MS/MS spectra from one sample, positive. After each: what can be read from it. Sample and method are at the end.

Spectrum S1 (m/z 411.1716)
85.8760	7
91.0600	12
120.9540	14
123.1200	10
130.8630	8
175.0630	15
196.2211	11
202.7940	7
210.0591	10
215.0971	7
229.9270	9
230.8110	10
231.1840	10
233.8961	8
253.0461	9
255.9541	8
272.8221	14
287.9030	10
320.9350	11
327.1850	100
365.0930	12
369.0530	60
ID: Best ion formula, uncertain: C17H32ClN2O5S+. Eluted at 4.3 min.

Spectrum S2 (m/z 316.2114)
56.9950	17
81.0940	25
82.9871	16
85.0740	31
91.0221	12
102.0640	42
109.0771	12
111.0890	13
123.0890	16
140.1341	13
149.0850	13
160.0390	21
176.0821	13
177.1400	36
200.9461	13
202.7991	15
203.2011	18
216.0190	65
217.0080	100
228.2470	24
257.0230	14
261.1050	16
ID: Best ion formula, uncertain: C16H30NO5+. This scan alone may not settle the call. Some main peaks are unassigned, so the spectrum may be mixed. Eluted at 4.4 min.

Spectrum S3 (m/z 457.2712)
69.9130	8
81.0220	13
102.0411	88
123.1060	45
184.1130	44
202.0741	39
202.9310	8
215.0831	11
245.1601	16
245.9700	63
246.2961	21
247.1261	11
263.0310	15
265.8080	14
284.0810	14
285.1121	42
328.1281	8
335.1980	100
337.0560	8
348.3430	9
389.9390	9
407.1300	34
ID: Best ion formula, uncertain: C27H33N6O+. Eluted at 4.4 min.

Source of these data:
Source: Homo sapiens
Mass spectrometer: Orbitrap Eclipse
This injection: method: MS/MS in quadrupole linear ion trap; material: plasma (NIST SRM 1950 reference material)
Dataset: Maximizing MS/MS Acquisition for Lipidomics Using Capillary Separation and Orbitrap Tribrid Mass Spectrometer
